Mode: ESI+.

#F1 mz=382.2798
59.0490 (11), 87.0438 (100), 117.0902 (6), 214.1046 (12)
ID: C18H40NO7+; most likely C18H36O7 as [M+NH4]+. No structure assigned. (p = 0.89). Elutes at 640 s.
Peak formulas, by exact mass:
- 117.0902 C6H13O2+
- 87.0438 C4H7O2+
- 59.0490 C3H7O+

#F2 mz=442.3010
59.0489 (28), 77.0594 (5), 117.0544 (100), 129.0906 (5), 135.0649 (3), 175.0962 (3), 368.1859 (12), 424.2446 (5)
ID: Best ion formula, uncertain: C20H44NO9+. (p = 0.51). Elutes at 646 s.
Peak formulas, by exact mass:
- 129.0906 C7H13O2+
- 117.0544 C5H9O3+
- 77.0594 C3H9O2+
- 59.0489 C3H7O+

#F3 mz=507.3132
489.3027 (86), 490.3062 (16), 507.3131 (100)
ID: Best ion formula, uncertain: C23H48NaO10+. Another ion of the same compound would help confirm this. (p = 0.70). Elutes at 655 s.
Peak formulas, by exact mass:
- 507.3131 C23H48NaO10+ (precursor)
- 489.3027 C23H46NaO9+

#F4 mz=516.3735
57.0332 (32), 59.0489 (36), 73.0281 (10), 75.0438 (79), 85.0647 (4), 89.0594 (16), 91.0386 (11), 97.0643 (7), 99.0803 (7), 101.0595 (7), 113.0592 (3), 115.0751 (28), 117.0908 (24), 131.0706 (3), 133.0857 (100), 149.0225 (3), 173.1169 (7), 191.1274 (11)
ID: C24H54NO10+; most likely C24H50O10 as [M+NH4]+. No structure assigned. (p = 0.86). Elutes at 656 s.
Peak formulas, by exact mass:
- 191.1274 C9H19O4+
- 173.1169 C9H17O3+
- 133.0857 C6H13O3+
- 117.0908 C6H13O2+
- 115.0751 C6H11O2+
- 101.0595 C5H9O2+
- 99.0803 C6H11O+
- 97.0643 C6H9O+
- 91.0386 C3H7O3+
- 89.0594 C4H9O2+
- 85.0647 C5H9O+
- 75.0438 C3H7O2+
- 73.0281 C3H5O2+
- 59.0489 C3H7O+
- 57.0332 C3H5O+

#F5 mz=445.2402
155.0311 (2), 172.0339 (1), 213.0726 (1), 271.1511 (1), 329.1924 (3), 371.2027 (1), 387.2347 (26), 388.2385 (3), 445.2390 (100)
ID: Best ion formula, uncertain: C20H38NaO9+. Another ion of the same compound would help confirm this. (p = 0.59). Elutes at 656 s.
Peak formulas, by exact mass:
- 445.2390 C20H38NaO9+ (precursor)
- 387.2347 C18H36NaO7+
- 371.2027 C17H32NaO7+
- 329.1924 C15H30NaO6+
- 271.1511 C12H24NaO5+
- 155.0311 C5H8NaO4+

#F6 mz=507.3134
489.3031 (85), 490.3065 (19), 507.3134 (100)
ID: Best ion formula, uncertain: C23H48NaO10+. Another ion of the same compound would help confirm this. (p = 0.70). Elutes at 662 s.
Peak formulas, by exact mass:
- 507.3134 C23H48NaO10+ (precursor)
- 489.3031 C23H46NaO9+

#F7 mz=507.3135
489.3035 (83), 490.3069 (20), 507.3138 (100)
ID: Best ion formula, uncertain: C23H48NaO10+. Another ion of the same compound would help confirm this. (p = 0.70). Elutes at 663 s.
Peak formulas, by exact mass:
- 507.3138 C23H48NaO10+ (precursor)
- 489.3035 C23H46NaO9+

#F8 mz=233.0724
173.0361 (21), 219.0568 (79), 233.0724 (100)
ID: [M+H]+ of C13H13O2P, probably [methoxy(phenyl)phosphoryl]benzene, COP(=O)(c1ccccc1)c1ccccc1. (p = 0.71). Elutes at 666 s.
Peak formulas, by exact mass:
- 233.0724 C13H14O2P+ (precursor)
- 219.0568 C12H12O2P+
Structure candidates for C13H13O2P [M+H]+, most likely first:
- [methoxy(phenyl)phosphoryl]benzene, COP(=O)(c1ccccc1)c1ccccc1: 0.71
- something else: 0.29

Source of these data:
Source given for the study: environmental samples
Instrument: Q Exactive
Preparation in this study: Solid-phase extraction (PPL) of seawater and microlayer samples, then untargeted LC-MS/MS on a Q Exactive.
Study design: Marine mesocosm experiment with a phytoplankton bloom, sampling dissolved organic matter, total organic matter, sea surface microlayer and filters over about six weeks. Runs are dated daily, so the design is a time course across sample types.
Extract: solid-phase extraction (PPL)
Material: filter
Setting: seaspray mesocosm
Project: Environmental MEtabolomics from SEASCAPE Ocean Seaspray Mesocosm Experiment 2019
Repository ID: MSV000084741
